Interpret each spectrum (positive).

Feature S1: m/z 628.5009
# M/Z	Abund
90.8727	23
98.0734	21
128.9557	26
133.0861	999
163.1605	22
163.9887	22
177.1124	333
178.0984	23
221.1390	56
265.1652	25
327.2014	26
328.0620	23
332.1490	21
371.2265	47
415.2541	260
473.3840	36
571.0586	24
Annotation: Tentatively CCCCCCCCCCCCCCOCCOCCOCCOCCOCCOCCOCCOCCOCCO or a related isomer (C32H66O10, [M+NH4]+). Likely class: Organooxygen compounds. Retention 21.4 min.
Structure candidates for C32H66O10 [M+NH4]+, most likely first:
0.42 CCCCCCCCCCCCCCOCCOCCOCCOCCOCCOCCOCCOCCOCCO
0.58 something else

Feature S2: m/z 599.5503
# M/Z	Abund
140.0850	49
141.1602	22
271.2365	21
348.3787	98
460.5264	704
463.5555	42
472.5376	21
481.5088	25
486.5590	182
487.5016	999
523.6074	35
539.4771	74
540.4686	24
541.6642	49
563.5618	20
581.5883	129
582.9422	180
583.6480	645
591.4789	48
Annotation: Reads as inorganic or metal-containing ion. Retention 16.9 min.

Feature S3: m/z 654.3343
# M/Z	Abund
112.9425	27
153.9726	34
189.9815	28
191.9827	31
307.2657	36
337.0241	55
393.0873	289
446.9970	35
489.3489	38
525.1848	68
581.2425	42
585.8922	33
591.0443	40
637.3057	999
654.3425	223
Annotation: Ion formula probably C33H54NO8P2+. This spectrum alone may not be enough to confirm it. Retention 27.2 min.
Structure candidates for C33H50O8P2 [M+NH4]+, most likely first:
0.25 CC(C)(C)c1ccc(OP2(=O)OCC3(CO2)COP(=O)(Oc2ccc(C(C)(C)C)cc2C(C)(C)C)OC3)c(C(C)(C)C)c1
0.75 something else

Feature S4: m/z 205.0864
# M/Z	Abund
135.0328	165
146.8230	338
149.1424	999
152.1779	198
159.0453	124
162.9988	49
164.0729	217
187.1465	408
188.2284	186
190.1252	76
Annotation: Reads as inorganic or metal-containing ion. A better scan would help confirm this. Retention 35.7 min.

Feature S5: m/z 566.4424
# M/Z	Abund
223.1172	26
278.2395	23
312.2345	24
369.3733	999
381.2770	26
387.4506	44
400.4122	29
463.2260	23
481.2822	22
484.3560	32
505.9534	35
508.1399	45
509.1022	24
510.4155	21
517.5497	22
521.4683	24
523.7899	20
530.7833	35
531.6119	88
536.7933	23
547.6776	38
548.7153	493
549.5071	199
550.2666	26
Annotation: Ion formula probably C33H60NO6+. Retention 34.3 min.

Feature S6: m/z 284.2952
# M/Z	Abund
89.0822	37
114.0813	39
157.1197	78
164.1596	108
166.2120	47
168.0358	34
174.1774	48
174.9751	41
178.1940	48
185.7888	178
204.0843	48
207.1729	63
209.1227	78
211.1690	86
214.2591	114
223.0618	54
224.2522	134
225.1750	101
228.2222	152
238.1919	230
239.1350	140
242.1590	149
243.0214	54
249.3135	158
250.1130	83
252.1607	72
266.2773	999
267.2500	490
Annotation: Ion formula probably C18H38NO+. Some main peaks are unassigned, so the spectrum may be mixed. Retention 25.6 min.

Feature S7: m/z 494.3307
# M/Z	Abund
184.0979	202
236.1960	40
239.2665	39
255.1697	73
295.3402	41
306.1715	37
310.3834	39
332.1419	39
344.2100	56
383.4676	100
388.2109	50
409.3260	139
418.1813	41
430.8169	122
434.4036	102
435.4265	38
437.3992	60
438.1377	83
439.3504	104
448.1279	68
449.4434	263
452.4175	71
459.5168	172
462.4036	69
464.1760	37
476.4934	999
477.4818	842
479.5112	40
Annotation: Ion formula probably C28H48NO4S+. Some main peaks are unassigned, so the spectrum may be mixed. Retention 18.7 min.

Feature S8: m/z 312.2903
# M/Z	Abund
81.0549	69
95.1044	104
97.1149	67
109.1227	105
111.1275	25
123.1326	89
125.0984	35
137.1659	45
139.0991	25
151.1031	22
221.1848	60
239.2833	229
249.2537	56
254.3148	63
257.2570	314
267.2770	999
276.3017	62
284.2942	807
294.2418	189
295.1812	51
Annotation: Ion formula probably C19H38NO2+. Some main peaks are unassigned, so the spectrum may be mixed. Retention 24.9 min.

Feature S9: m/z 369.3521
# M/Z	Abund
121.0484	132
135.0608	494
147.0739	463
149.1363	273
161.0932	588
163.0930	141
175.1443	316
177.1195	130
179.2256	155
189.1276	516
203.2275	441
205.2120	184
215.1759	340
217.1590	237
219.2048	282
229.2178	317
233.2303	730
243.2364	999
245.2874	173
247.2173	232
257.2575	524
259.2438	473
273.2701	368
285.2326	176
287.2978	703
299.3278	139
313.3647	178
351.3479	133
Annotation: The ion is C27H45+. A better scan would help confirm this. Some main peaks are unassigned, so the spectrum may be mixed. Retention 34.6 min.

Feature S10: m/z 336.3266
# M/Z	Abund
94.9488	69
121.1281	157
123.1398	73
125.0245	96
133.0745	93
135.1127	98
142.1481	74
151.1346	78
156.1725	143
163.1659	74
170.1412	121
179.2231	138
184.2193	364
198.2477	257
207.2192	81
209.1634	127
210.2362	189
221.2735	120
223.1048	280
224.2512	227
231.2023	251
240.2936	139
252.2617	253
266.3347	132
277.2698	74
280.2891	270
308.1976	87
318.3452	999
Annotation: The ion is C22H42NO+. A better scan would help confirm this. Some main peaks are unassigned, so the spectrum may be mixed. Retention 33.2 min.

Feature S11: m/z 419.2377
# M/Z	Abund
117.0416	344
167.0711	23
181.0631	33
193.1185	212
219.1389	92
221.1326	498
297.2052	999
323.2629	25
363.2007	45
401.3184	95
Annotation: Candidate ion formulas, none certain: C19H35N2O8+, score 0.11. Retention 23.3 min.

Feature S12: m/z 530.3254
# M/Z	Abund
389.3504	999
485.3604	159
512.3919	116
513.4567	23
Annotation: The ion is C27H49NO7P+. A better scan would help confirm this. Retention 20.0 min.

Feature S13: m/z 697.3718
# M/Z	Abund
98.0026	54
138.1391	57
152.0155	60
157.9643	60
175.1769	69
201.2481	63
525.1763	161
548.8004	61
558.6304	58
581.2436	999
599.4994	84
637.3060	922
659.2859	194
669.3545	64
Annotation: No confident match or formula. Retention 23.0 min.

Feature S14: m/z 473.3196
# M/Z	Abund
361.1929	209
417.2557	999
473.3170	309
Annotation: Mass differences fit C4H8 to 417.2557. Ion formula probably C29H46O3P+. Likely class: Benzene and substituted derivatives. A better scan would help confirm this. Retention 35.2 min.
Structure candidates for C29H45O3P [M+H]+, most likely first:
0.20 CC(C)(C)c1ccc(OP(C)(=O)Oc2ccc(C(C)(C)C)cc2C(C)(C)C)c(C(C)(C)C)c1
0.07 bis(2,4-ditert-butylphenyl) methyl phosphite, COP(Oc1ccc(C(C)(C)C)cc1C(C)(C)C)Oc1ccc(C(C)(C)C)cc1C(C)(C)C
0.03 Cc1cc(C(C)(C)C)c(OP(O)Oc2ccc(C(C)(C)C)cc2C(C)(C)C)c(C(C)(C)C)c1
0.70 something else

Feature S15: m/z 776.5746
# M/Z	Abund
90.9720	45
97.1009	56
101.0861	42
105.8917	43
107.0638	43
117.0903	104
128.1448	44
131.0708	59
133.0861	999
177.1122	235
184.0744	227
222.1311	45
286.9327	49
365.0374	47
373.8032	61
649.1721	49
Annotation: Fragments with one fitting formula: 133.0861 C6H13O3+, 131.0708 C6H11O3+, 97.1009 C7H13+. Possible markers: 133.0861 (polyethylene glycol unit). Retention 16.8 min.

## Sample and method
Sample origin: Homo sapiens
MS platform: LTQ Orbitrap Velos
Sample: material: primary lung fibroblasts; time: 24 h; treatment: mock infection (no virus); method: lipidomics LC-MS/MS, positive mode, HSS T3, LTQ Orbitrap Velos
Study: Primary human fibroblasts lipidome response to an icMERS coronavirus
